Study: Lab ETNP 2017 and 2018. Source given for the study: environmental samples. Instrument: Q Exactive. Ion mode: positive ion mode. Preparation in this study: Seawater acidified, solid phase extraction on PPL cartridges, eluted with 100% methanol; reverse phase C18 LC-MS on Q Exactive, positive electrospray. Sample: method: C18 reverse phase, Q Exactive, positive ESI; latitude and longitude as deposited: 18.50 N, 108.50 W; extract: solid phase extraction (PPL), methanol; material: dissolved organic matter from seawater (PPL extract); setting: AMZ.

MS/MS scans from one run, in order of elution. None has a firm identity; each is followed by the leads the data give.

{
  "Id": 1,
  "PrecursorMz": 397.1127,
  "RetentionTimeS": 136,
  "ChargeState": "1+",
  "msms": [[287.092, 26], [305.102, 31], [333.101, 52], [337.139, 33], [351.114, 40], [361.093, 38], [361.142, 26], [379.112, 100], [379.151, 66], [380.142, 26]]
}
Likely formula C18H20O10 ([M+H]+, ion C18H21O10+).

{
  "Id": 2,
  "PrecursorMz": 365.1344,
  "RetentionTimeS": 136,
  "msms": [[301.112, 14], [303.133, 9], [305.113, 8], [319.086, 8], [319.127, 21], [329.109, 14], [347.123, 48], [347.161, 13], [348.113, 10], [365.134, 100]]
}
Ion formula C17H21N2O7+; adduct and structure open. A better scan would help confirm this.

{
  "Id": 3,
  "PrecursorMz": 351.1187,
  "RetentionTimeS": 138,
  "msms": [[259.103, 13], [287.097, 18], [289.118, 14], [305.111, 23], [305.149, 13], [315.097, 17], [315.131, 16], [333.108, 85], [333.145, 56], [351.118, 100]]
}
Best ion formula, uncertain: C16H19N2O7+. This ion alone may not settle the call.

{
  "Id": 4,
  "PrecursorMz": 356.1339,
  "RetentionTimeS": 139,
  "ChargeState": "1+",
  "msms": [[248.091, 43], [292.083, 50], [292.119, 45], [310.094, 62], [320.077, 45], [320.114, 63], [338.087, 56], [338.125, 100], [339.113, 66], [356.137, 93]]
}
Best ion formula, uncertain: C16H22NO8+.

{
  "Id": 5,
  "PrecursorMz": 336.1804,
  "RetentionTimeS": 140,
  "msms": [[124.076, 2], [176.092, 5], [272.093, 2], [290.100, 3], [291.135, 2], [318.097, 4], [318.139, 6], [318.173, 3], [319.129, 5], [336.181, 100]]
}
Best ion formula, uncertain: C18H26NO5+. A better scan would help confirm this.

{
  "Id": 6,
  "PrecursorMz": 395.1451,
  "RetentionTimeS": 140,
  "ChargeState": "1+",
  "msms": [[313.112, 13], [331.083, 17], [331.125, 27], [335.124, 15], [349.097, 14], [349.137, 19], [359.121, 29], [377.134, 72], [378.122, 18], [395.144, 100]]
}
Best ion formula, uncertain: C18H23N2O8+. A better scan would help confirm this.

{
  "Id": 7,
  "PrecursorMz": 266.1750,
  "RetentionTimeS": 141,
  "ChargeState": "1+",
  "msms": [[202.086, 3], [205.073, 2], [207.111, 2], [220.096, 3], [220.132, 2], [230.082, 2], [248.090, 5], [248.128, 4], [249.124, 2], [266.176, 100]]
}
Ion formula C15H24NO3+; adduct and structure open.

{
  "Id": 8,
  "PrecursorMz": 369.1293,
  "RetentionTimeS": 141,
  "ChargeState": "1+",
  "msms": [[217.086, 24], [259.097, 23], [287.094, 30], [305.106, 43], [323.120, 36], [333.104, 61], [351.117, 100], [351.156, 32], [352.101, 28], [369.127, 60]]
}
Not annotated.

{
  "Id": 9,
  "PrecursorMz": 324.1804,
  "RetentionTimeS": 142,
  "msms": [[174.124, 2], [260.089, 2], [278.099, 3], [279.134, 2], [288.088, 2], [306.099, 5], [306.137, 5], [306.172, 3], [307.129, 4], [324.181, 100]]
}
Best ion formula, uncertain: C17H26NO5+. A better scan would help confirm this.

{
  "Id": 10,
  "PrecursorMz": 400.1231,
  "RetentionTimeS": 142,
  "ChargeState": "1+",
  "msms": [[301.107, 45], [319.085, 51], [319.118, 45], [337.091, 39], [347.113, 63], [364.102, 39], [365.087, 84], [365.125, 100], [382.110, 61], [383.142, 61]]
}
Assigned ions: 365.087 C17H17O9+, 364.102 C17H18NO8+, 337.091 C16H17O8+. Best ion formula, uncertain: C17H22NO10+.

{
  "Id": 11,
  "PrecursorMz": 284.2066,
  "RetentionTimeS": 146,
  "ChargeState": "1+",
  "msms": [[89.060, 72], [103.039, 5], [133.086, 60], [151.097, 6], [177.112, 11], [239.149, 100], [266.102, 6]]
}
Fragment formulas: 239.149 C10H23O6+, 89.060 C4H9O2+. Tentatively 3,6,9,12,15-Pentaoxaheptadecan-1-ol, CCOCCOCCOCCOCCOCCO (C12H26O6, [M+NH4]+).
Chance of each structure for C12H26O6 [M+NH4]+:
0.54 3,6,9,12,15-Pentaoxaheptadecan-1-ol, CCOCCOCCOCCOCCOCCO
0.46 something else

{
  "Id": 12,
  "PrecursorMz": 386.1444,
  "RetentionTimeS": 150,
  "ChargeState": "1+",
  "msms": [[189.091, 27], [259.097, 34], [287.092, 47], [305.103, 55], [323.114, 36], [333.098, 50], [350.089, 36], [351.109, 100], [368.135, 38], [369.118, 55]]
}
Assigned ions: 369.118 C17H21O9+, 333.098 C17H17O7+, 305.103 C16H17O6+, 287.092 C16H15O5+. Likely formula C17H20O9 ([M+NH4]+, ion C17H24NO9+).

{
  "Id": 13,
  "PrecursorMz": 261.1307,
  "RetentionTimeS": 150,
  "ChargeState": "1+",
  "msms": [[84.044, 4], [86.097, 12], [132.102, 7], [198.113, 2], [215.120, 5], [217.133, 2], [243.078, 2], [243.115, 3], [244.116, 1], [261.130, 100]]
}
Low-mass fragments fit 132.102 C6H14NO2+, 86.097 C5H12N+, 84.044 C4H6NO+. Possible markers: 86.097 (leucine or isoleucine immonium), 84.044 (glutamate or glutamine fragment).

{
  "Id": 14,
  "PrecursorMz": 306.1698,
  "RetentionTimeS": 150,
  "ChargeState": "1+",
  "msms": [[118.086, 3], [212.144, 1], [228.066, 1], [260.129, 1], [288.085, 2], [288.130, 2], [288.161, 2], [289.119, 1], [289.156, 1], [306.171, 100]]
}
Fragment formulas: 212.144 C15H18N+, 118.086 C5H12NO2+. Ion formula C17H24NO4+; adduct and structure open.

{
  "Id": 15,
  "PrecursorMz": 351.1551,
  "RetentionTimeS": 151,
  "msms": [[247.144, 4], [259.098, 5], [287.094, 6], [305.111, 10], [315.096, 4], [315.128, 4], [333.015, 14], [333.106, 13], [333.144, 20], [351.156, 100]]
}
Ion formula C17H23N2O6+; adduct and structure open. A better scan would help confirm this.

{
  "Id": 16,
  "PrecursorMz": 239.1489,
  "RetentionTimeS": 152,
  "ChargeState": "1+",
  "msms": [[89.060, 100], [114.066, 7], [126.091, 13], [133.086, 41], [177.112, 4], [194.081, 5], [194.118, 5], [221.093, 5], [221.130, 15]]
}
Low-mass fragments fit 133.086 C6H13O3+, 126.091 C7H12NO+, 114.066 C4H8N3O+, 89.060 C4H9O2+. Possible markers: 133.086 (polyethylene glycol unit), 89.060 (polyethylene glycol unit).

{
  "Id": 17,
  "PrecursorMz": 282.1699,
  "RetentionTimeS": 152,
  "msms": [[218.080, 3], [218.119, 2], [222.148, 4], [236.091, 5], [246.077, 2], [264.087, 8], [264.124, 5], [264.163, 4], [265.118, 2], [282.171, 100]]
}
Likely formula C15H23NO4 ([M+H]+, ion C15H24NO4+).

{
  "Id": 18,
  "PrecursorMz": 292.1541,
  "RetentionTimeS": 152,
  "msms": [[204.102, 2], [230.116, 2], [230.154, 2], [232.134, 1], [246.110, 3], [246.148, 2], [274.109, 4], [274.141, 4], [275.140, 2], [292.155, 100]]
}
Likely formula C16H21NO4 ([M+H]+, ion C16H22NO4+).

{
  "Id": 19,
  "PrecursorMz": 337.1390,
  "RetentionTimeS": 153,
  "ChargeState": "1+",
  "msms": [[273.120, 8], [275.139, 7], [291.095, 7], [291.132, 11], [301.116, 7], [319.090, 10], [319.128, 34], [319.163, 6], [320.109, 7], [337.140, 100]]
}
Assigned ions: 319.128 C16H19N2O5+, 275.139 C15H19N2O3+. Best ion formula, uncertain: C16H21N2O6+.

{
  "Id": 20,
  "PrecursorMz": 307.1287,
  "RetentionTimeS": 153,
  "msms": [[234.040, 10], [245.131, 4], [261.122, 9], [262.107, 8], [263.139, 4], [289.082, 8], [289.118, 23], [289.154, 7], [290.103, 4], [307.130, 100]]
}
Fragment formulas: 289.118 C15H17N2O4+, 262.107 C14H16NO4+, 261.122 C14H17N2O3+, 234.040 C11H8NO5+. Best ion formula, uncertain: C15H19N2O5+.

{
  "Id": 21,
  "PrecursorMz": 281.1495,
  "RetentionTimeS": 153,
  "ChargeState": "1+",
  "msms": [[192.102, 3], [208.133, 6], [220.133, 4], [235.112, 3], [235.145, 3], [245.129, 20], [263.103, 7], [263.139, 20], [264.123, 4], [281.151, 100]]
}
Main product ions: 263.139 C14H19N2O3+, 245.129 C14H17N2O2+, 208.133 C12H18NO2+. Best ion formula, uncertain: C14H21N2O4+.

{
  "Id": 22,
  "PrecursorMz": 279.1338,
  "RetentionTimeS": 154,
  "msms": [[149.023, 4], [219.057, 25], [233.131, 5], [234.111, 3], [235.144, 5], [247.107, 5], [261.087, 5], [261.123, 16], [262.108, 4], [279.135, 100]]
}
Ion formula C14H19N2O4+; adduct and structure open. A better scan would help confirm this.

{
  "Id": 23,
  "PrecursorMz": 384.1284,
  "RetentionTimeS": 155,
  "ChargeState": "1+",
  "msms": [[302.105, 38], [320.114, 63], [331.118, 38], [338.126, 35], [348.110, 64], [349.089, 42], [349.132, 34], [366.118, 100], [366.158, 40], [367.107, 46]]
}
Best ion formula, uncertain: C17H22NO9+.

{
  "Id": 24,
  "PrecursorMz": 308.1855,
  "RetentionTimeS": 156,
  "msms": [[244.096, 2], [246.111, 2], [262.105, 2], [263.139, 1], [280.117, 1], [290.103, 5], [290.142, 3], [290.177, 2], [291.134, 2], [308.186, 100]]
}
Best ion formula, uncertain: C17H26NO4+. A better scan would help confirm this.

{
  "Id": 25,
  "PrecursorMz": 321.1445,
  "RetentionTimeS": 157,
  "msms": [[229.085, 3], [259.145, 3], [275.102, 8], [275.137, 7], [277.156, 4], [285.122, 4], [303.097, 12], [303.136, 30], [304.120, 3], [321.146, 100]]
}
Ion formula C16H21N2O5+; adduct and structure open. A better scan would help confirm this.

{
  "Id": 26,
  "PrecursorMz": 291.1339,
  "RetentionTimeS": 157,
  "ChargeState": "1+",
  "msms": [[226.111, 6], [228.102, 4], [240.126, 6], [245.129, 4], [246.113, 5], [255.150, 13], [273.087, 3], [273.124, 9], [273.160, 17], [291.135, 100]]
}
Fragments: 273.124 C15H17N2O3+, 246.113 C14H16NO3+, 245.129 C14H17N2O2+, 228.102 C14H14NO2+. Best ion formula, uncertain: C15H19N2O4+.

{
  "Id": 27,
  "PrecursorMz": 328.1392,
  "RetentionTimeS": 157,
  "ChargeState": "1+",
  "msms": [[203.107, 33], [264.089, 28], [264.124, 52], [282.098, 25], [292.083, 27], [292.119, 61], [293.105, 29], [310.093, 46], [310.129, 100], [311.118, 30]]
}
Losses from the precursor: H2O to 310.129, 2 H2O to 292.119, C2H6O to 282.098, CH2O2 + H2O to 264.124.

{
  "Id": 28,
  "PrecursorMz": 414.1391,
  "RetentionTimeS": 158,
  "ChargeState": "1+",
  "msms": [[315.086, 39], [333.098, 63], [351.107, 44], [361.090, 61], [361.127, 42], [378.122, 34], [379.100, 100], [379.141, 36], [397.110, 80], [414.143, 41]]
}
Assigned ions: 351.107 C17H19O8+, 333.098 C17H17O7+. Ion formula C18H24NO10+; adduct and structure open.

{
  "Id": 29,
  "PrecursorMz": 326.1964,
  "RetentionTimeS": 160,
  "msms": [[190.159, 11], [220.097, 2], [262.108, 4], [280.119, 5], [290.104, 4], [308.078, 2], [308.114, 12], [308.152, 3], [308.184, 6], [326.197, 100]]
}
Reads as calcium adduct ion (CaC11H32N3O5+).

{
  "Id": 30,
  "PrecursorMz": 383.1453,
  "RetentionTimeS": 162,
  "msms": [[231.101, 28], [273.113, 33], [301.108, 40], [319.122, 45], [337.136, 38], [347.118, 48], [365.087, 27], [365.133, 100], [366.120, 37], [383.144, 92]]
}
Best ion formula, uncertain: C17H23N2O8+.

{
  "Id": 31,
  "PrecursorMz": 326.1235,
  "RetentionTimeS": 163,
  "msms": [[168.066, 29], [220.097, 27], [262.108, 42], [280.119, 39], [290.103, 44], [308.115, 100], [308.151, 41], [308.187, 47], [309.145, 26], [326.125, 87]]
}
Assigned ions: 290.103 C15H16NO5+, 262.108 C14H16NO4+, 220.097 C12H14NO3+, 168.066 C8H10NO3+. Ion formula C15H20NO7+; adduct and structure open.

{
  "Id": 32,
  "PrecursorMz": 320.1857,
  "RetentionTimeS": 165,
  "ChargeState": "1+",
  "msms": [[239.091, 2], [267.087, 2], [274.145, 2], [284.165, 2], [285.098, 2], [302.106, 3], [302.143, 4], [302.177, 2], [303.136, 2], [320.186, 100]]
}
Ion formula C18H26NO4+; adduct and structure open. A better scan would help confirm this.

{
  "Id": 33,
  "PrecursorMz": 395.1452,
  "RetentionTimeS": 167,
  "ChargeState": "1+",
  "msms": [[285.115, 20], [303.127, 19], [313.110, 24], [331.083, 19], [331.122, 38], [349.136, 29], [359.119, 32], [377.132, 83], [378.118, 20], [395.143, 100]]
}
Best ion formula, uncertain: C18H23N2O8+. A better scan would help confirm this.

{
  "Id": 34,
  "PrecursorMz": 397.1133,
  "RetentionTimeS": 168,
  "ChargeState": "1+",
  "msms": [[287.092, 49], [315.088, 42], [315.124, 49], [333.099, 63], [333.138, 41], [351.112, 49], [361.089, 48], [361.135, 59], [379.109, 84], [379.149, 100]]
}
Best ion formula, uncertain: C18H21O10+.
